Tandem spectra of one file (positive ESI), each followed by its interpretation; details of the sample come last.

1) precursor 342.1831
{251.1185, 1000} <C16H15N2O+ (C3H9NO2 lost)>
{342.1811, 638} <C19H24N3O3+ precursor>
{252.1249, 393}
{324.1723, 328} <C19H22N3O2+ (H2O lost)>
{191.1065, 247} <C12H15O2+>
{86.0974, 233} <C5H12N+>
{279.1142, 152} <C17H15N2O2+ (C2H9NO lost)>
{145.1009, 97} <C11H13+>
{325.1808, 94}
{171.0906, 86}
{270.1372, 85}
{235.1250, 82} <C16H15N2+>
{237.1025, 70} <C15H13N2O+>
{236.0928, 62}
{189.0900, 60}
{253.1301, 58}
{297.1274, 50}
{117.0723, 49}
{223.1258, 49}
{133.0650, 48} <C9H9O+>
{173.0922, 47} <C7H13N2O3+>
{126.0219, 45}
{118.0755, 43}
{185.1667, 41}
Call: C19H24N3O3+; most likely C19H23N3O3 as [M+H]+. No structure assigned. Class: Azoles. RT 3.1 min.

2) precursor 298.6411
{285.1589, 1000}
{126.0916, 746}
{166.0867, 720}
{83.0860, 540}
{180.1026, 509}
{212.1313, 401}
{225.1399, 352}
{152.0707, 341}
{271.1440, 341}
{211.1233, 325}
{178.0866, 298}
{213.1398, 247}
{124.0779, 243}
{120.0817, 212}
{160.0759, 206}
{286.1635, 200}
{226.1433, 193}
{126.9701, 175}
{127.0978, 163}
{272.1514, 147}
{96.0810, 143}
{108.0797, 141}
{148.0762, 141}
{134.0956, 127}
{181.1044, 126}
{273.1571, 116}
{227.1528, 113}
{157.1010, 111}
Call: Small ions: 96.0810 C6H10N+, 83.0860 C6H11+. No formula scored well. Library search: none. RT 4.1 min.

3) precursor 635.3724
{448.2611, 1000} <C27H34N3O3+>
{465.2857, 864}
{449.2630, 357}
{466.2892, 283}
{361.1917, 162} <C23H25N2O2+>
{214.1197, 154} <C9H16N3O3+>
{635.3682, 74}
{197.0916, 68}
{362.1935, 53}
{127.0493, 49}
{447.2777, 46} <C27H35N4O2+>
{467.2954, 46}
{450.2668, 44}
{100.0742, 35}
{252.1791, 33}
{171.0979, 29}
{140.0518, 24}
{198.0994, 21}
Call: [M+H]+ of C35H50N6O3S, probably CC(C)c1nc(CN(C)C(=O)NC(CCN2CCOCC2)C(=O)NC(CCC(N)Cc2ccccc2)Cc2ccccc2)cs1. Class: Carboxylic acids and derivatives. RT 4.2 min.
Possible structures for C35H50N6O3S [M+H]+ (probability): CC(C)c1nc(CN(C)C(=O)NC(CCN2CCOCC2)C(=O)NC(CCC(N)Cc2ccccc2)Cc2ccccc2)cs1, p=0.77; something else, p=0.23

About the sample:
Organism: Homo sapiens
Mass spectrometer: maXis
Preparation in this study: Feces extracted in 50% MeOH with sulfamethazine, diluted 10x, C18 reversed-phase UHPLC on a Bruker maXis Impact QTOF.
Treatment: no buffer
Clinical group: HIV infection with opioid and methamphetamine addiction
Method: C18 RP-UHPLC, Bruker maXis Impact
Extract: 50% methanol
Material: feces
Data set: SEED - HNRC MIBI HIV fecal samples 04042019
